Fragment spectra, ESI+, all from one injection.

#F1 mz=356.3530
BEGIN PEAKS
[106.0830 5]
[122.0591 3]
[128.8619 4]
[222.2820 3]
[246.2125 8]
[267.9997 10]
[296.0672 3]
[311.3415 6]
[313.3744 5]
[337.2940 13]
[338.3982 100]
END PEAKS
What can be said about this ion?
The ion is C22H46NO2+. Much of the strong signal is not assigned to this ion. Eluted at 12.0 min.

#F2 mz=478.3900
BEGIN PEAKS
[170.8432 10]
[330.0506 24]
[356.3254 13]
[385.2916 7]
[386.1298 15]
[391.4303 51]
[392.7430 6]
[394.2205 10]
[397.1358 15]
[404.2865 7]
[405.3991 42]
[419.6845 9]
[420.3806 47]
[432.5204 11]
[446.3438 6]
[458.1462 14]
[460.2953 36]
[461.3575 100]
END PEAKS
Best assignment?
Tentative composition C29H52NO4+. Eluted at 12.0 min.

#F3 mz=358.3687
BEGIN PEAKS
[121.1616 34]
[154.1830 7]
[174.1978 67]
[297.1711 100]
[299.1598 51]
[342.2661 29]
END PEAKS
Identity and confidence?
Tentative composition C22H48NO2+. Much of the strong signal is not assigned to this ion. Eluted at 12.1 min.

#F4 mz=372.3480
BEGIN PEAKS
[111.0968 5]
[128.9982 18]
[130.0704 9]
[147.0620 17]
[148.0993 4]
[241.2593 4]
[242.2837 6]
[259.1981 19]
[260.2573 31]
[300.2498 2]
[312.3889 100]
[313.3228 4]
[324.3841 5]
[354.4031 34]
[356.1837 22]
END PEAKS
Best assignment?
Tentative composition C22H46NO3+. Much of the strong signal is not assigned to this ion. Eluted at 12.1 min.

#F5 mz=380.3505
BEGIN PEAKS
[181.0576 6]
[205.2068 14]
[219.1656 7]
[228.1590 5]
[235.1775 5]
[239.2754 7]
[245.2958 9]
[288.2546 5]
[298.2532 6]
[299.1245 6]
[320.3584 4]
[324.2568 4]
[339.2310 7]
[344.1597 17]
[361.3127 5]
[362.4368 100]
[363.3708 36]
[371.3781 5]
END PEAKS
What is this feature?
Tentative composition C22H47NNaO2+. Another ion of the same compound would help confirm this. Much of the strong signal is not assigned to this ion. Eluted at 12.1 min.

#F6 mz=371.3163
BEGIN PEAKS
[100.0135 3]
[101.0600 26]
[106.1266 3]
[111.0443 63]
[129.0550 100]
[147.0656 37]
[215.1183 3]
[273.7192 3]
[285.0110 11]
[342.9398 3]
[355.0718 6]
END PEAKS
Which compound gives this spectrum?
Likely Di(2-ethylhexyl) adipate, CCCCC(CC)COC(=O)CCCCC(=O)OCC(CC)CCCC (C22H42O4, [M+H]+). Class: Fatty Acyls. Confidence 0.76. Eluted at 12.1 min.
Annotated peaks: 101.0600 = C5H9O2+ | 111.0443 = C6H7O2+ | 129.0550 = C6H9O3+ | 147.0656 = C6H11O4+
Chance of each structure for C22H42O4 [M+H]+: 76% Di(2-ethylhexyl) adipate, CCCCC(CC)COC(=O)CCCCC(=O)OCC(CC)CCCC | 7% Dioctyl adipate, CCCCCCCCOC(=O)CCCCC(=O)OCCCCCCCC | 17% other

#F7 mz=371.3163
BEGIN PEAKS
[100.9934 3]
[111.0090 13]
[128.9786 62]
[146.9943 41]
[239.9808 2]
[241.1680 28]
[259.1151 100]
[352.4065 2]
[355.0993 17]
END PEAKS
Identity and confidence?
The ion is C22H43O4+. This scan alone may not settle the call. Much of the strong signal is not assigned to this ion. Eluted at 12.1 min.

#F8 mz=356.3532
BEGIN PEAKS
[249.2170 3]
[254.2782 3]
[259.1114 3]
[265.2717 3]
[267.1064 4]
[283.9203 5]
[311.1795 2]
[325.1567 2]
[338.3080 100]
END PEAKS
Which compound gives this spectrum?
Tentative composition C22H46NO2+. Much of the strong signal is not assigned to this ion. Eluted at 12.2 min.

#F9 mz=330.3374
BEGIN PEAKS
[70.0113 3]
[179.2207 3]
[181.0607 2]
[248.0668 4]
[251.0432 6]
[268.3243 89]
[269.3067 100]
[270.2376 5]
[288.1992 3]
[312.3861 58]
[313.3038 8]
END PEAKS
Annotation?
Tentative composition C20H44NO2+. Much of the strong signal is not assigned to this ion. Eluted at 12.2 min.

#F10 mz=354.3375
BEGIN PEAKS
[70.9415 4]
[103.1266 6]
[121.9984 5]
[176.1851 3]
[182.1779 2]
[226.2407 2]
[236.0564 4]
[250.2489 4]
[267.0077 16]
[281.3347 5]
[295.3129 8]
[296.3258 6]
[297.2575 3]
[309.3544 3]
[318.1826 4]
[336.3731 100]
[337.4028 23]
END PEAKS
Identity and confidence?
Tentative composition C22H44NO2+. Much of the strong signal is not assigned to this ion. Eluted at 12.2 min.

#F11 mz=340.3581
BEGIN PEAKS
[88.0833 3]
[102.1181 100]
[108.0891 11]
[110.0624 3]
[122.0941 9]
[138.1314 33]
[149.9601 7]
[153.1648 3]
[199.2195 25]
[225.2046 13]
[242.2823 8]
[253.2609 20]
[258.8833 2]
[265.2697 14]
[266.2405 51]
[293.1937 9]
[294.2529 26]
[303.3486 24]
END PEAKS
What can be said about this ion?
Tentative composition C22H46NO+. This scan alone may not settle the call. Much of the strong signal is not assigned to this ion. Eluted at 12.2 min.

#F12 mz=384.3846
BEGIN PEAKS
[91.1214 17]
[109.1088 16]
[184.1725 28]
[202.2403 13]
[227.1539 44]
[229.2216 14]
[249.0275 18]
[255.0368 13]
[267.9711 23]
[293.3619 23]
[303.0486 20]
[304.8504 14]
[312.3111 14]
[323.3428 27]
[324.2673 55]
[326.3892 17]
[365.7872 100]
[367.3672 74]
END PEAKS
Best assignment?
Tentative composition C24H50NO2+. Much of the strong signal is not assigned to this ion. Eluted at 12.2 min.

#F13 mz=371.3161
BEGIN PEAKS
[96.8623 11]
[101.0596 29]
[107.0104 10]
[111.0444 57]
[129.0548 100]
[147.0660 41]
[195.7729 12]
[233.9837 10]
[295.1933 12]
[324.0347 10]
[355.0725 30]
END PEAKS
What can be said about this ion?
Likely Di(2-ethylhexyl) adipate, CCCCC(CC)COC(=O)CCCCC(=O)OCC(CC)CCCC (C22H42O4, [M+H]+). Class: Fatty Acyls. Confidence 0.73. Eluted at 12.3 min.
Annotated peaks: 101.0596 = C5H9O2+ | 111.0444 = C6H7O2+ | 129.0548 = C6H9O3+ | 147.0660 = C6H11O4+
Chance of each structure for C22H42O4 [M+H]+: 73% Di(2-ethylhexyl) adipate, CCCCC(CC)COC(=O)CCCCC(=O)OCC(CC)CCCC | 7% Dioctyl adipate, CCCCCCCCOC(=O)CCCCC(=O)OCCCCCCCC | 20% other

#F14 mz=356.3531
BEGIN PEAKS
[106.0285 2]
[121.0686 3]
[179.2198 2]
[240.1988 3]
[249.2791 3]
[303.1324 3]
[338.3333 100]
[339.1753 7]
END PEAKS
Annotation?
The ion is C22H46NO2+. Much of the strong signal is not assigned to this ion. Eluted at 12.3 min.

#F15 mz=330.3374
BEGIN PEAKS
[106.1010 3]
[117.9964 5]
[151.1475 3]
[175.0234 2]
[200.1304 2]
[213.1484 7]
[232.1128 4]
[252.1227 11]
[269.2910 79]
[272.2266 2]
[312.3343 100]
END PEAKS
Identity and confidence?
Tentative composition C20H44NO2+. Much of the strong signal is not assigned to this ion. Eluted at 12.3 min.

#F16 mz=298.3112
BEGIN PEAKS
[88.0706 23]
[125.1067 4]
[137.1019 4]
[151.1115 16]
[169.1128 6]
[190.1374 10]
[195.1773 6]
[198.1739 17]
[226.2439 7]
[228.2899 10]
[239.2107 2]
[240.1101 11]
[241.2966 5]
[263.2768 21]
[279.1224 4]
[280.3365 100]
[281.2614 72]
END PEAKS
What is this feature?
The ion is C19H40NO+. Much of the strong signal is not assigned to this ion. Eluted at 12.3 min.

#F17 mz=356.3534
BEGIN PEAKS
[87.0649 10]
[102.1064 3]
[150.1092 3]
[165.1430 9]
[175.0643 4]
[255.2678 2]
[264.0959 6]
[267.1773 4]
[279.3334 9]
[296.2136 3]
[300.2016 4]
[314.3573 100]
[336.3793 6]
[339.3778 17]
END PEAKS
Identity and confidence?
Tentative composition C22H46NO2+. Eluted at 12.5 min.

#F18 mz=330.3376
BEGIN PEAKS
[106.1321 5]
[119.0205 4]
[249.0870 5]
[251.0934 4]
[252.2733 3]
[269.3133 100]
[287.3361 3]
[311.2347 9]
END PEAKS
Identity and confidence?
The ion is C20H44NO2+. Much of the strong signal is not assigned to this ion. Eluted at 12.5 min.

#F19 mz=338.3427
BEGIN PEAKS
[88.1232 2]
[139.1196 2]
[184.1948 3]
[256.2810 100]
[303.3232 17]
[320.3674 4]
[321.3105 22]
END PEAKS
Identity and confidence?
Tentative composition C22H44NO+. This scan alone may not settle the call. Much of the strong signal is not assigned to this ion. Eluted at 12.5 min.

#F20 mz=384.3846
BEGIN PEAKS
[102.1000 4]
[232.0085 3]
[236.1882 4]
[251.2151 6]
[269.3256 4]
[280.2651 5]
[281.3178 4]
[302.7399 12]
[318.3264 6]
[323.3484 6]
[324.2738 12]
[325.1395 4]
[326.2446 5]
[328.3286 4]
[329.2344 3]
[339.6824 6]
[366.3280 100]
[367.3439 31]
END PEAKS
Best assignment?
Tentative composition C24H50NO2+. Much of the strong signal is not assigned to this ion. Eluted at 12.5 min.

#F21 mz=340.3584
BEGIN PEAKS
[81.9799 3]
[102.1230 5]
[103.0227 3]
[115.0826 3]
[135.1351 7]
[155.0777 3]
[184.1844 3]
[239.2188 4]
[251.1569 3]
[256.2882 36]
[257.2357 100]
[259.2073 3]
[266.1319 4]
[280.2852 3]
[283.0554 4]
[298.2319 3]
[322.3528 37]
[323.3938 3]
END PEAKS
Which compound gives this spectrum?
Tentative composition C22H46NO+. This scan alone may not settle the call. Much of the strong signal is not assigned to this ion. Eluted at 12.6 min.

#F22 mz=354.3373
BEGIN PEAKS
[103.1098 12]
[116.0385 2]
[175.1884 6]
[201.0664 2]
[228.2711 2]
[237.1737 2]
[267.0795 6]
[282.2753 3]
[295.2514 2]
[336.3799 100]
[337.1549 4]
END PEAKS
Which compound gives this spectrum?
Tentative composition C22H44NO2+. This scan alone may not settle the call. Much of the strong signal is not assigned to this ion. Eluted at 12.7 min.

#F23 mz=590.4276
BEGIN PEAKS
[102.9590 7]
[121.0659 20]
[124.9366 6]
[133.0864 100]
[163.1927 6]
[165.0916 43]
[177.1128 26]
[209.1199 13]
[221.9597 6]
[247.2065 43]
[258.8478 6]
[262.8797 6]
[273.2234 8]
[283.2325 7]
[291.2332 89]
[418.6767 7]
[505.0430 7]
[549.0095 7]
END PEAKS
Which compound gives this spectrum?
[M+NH4]+ of C31H56O9; a weak lead is CCCCCCCCCc1ccc(OCCOCCOCCOCCOCCOCCOCCOCCO)cc1 or something close to it. Confidence 0.52. Eluted at 12.7 min.
Annotated peaks: 121.0659 = C8H9O+ | 165.0916 = C10H13O2+ | 209.1199 = C15H15N+• | 247.2065 = C17H27O+ | 291.2332 = C19H31O2+
Chance of each structure for C31H56O9 [M+NH4]+: 33% CCCCCCCCCc1ccc(OCCOCCOCCOCCOCCOCCOCCOCCO)cc1 | 4% CCC(C)CCC(CC)c1ccc(OCCOCCOCCOCCOCCOCCOCCOCCO)cc1 | 4% CCCCCCC(C)(C)c1ccc(OCCOCCOCCOCCOCCOCCOCCOCCO)cc1 | 3% CCCCC(CCCC)c1ccc(OCCOCCOCCOCCOCCOCCOCCOCCO)cc1 | 56% other

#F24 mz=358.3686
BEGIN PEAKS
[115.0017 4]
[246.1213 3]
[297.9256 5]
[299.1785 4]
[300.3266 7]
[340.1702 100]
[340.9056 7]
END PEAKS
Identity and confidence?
Tentative composition C22H48NO2+. Much of the strong signal is not assigned to this ion. Eluted at 12.7 min.

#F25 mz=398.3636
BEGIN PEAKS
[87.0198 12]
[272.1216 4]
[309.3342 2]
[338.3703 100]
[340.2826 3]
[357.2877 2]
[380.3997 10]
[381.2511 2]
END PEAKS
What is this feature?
Tentative composition C24H48NO3+. This scan alone may not settle the call. Much of the strong signal is not assigned to this ion. Eluted at 12.8 min.

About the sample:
Species: Homo sapiens
Mass spectrometer: LTQ Orbitrap Velos
Study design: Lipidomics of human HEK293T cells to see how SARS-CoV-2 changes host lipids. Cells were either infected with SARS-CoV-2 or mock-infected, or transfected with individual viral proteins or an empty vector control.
Treatment: viral protein N plasmid
Strain: HEK293T
Material: cells
Time: 48 h
Project: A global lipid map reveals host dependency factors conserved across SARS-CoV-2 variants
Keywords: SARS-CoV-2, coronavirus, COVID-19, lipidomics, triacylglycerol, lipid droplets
